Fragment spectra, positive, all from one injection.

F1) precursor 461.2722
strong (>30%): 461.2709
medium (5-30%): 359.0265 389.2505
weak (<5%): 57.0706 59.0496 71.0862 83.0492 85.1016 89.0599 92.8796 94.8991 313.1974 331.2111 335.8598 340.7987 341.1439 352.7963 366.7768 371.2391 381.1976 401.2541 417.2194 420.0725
Best ion formula, uncertain: C21H42NaO9+. The call may need more than this one scan. RT 21.8 min.

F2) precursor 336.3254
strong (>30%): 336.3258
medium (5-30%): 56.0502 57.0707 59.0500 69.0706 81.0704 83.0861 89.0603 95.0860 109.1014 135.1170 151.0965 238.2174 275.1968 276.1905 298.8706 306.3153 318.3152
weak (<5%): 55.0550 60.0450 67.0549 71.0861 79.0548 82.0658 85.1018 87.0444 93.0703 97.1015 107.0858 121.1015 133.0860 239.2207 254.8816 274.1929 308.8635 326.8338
Best ion formula, uncertain: C22H42NO+. RT 21.8 min.
Peaks: 55.0550: C4H7+ | 56.0502: C3H6N+ | 57.0707: C4H9+ | 59.0500: C3H7O+ | 60.0450: C2H6NO+ | 67.0549: C5H7+ | 69.0706: C5H9+ | 71.0861: C5H11+ | 79.0548: C6H7+ | 81.0704: C6H9+ | 82.0658: C5H8N+ | 83.0861: C6H11+ | 85.1018: C6H13+ | 93.0703: C7H9+ | 95.0860: C7H11+ | 97.1015: C7H13+ | 107.0858: C8H11+ | 109.1014: C8H13+ | 121.1015: C9H13+ | 135.1170: C10H15+ | 238.2174: C15H28NO+ | 336.3258: precursor

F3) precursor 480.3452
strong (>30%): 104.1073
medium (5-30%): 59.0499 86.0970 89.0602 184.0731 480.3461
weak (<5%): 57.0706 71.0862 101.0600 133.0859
C24H51NO6P+; most likely C24H50NO6P as [M+H]+. No structure assigned. Class: Glycerophospholipids. RT 21.9 min.
Peaks: 59.0499: C3H7O+ | 71.0862: C5H11+ | 86.0970: C5H12N+ | 101.0600: C5H9O2+ | 104.1073: C5H14NO+ | 184.0731: C5H15NO4P+ | 480.3461: precursor

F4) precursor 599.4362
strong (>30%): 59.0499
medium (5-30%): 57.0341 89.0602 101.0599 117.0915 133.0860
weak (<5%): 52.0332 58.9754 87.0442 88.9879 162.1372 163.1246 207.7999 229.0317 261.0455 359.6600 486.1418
[M+H]+ of C30H62O11; a weak lead is CC(O)COC(C)COC(C)COC(C)COC(C)COCC(C)OCC(C)OCC(C)OCC(C)OCC(C)O or something close to it. Class: Organooxygen compounds. RT 21.9 min.
Ranked candidates for C30H62O11 [M+H]+: PPG (10), CC(O)COC(C)COC(C)COC(C)COC(C)COC(C)COC(C)COC(C)COC(C)COC(C)CO, p=0.30 | CC(O)COC(C)COC(C)COC(C)COC(C)COCC(C)OCC(C)OCC(C)OCC(C)OCC(C)O, p=0.13 | something else, p=0.57
Peaks: 57.0341: C3H5O+ | 59.0499: C3H7O+ | 89.0602: C4H9O2+ | 101.0599: C5H9O2+ | 117.0915: C6H13O2+ | 133.0860: C6H13O3+

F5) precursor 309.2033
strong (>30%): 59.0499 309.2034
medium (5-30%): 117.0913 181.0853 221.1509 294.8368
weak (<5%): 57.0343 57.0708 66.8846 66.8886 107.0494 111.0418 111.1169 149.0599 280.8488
[M+Na]+ of C16H30O4; best candidate, uncertain: 2,2,4-Trimethyl-1,3-pentadienol diisobutyrate, CC(C)C(=O)OCC(C)(C)C(OC(=O)C(C)C)C(C)C. RT 21.9 min.
Ranked candidates for C16H30O4 [M+Na]+: 2,2,4-Trimethyl-1,3-pentadienol diisobutyrate, CC(C)C(=O)OCC(C)(C)C(OC(=O)C(C)C)C(C)C, p=0.52 | something else, p=0.48
Peaks: 57.0343: C3H5O+ | 59.0499: C3H7O+ | 107.0494: C7H7O+ | 111.0418: C4H8NaO2+ | 111.1169: C8H15+ | 117.0913: C6H13O2+ | 309.2034: precursor

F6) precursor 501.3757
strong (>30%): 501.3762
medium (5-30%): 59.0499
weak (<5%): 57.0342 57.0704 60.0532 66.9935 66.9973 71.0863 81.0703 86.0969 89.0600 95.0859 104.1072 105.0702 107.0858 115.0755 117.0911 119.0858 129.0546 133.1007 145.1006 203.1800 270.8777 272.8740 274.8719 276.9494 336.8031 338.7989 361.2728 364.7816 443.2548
Best ion formula, uncertain: C26H54NaO7+. RT 21.9 min.

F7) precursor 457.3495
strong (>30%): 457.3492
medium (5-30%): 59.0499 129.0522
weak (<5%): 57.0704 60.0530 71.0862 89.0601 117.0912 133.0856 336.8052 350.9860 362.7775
By mass alone: 117.0912 C6H13O2+, 89.0601 C4H9O2+, 71.0862 C5H11+, 57.0704 C4H9+. RT 21.9 min.

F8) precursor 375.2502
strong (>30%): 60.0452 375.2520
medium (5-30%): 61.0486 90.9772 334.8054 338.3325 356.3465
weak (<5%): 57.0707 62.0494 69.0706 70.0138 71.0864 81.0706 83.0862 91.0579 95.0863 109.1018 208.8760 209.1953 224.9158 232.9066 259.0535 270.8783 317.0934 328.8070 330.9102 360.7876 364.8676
Best ion formula, uncertain: C21H36NaO4+. This ion alone may not settle the call. RT 21.9 min.

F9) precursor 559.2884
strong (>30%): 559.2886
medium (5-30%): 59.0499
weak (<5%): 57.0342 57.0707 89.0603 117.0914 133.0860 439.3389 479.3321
By mass alone: 133.0860 C6H13O3+, 117.0914 C6H13O2+, 89.0603 C4H9O2+. RT 22.0 min.

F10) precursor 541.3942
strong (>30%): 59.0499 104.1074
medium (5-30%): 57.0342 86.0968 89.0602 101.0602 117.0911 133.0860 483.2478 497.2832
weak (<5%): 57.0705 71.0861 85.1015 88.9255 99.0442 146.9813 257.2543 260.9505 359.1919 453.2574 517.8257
[M+H]+ of C27H56O10; probably PPG (9), CC(O)COC(C)COC(C)COC(C)COC(C)COC(C)COC(C)COC(C)COC(C)CO or a near isomer. RT 22.1 min.
Ranked candidates for C27H56O10 [M+H]+: PPG (9), CC(O)COC(C)COC(C)COC(C)COC(C)COC(C)COC(C)COC(C)COC(C)CO, p=0.35 | something else, p=0.65
Peaks: 57.0342: C3H5O+ | 59.0499: C3H7O+ | 71.0861: C5H11+ | 89.0602: C4H9O2+ | 101.0602: C5H9O2+ | 117.0911: C6H13O2+ | 133.0860: C6H13O3+

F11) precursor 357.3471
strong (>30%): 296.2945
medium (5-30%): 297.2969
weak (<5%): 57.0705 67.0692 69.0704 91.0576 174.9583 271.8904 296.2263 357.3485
Best ion formula, uncertain: C21H45N2O2+. RT 22.1 min.

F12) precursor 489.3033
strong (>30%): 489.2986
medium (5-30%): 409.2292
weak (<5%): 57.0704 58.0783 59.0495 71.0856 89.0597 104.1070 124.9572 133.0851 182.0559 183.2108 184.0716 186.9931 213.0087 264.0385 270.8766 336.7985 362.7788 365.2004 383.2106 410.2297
By mass alone: 89.0597 C4H9O2+, 59.0495 C3H7O+. RT 22.1 min.

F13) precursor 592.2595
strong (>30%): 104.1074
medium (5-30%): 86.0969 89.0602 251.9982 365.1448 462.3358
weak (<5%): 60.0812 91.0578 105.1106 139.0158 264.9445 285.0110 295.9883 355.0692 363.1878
By mass alone: 104.1074 C5H14NO+, 89.0602 C4H9O2+, 86.0969 C5H12N+. RT 22.1 min.

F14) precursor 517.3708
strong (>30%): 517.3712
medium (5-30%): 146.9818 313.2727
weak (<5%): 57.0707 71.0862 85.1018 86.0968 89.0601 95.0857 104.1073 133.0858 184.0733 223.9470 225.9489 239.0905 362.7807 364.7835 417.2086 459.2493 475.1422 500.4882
By mass alone: 104.1073 C5H14NO+, 95.0857 C7H11+, 89.0601 C4H9O2+, 86.0968 C5H12N+, 71.0862 C5H11+. RT 22.2 min.

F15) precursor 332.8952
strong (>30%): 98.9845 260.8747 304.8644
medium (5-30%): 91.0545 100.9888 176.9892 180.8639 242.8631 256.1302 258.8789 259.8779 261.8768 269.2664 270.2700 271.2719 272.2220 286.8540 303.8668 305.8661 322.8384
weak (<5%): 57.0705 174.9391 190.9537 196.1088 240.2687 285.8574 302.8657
Reads as inorganic or metal-containing ion. RT 22.2 min.

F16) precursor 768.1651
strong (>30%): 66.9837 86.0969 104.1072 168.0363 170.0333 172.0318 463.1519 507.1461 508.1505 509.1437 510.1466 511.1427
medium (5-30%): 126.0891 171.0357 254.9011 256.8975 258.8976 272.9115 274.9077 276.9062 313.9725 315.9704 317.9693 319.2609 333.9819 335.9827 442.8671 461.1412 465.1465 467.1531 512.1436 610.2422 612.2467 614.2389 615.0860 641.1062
By mass alone: 104.1072 C5H14NO+, 86.0969 C5H12N+. RT 22.2 min.

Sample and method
Organism or sample type: Vulcanidas insolatus
Mass spectrometer: Q Exactive
Preparation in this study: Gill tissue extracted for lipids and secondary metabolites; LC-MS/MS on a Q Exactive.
This injection: material: gill tissue
Data set: Bathymodiolus comp
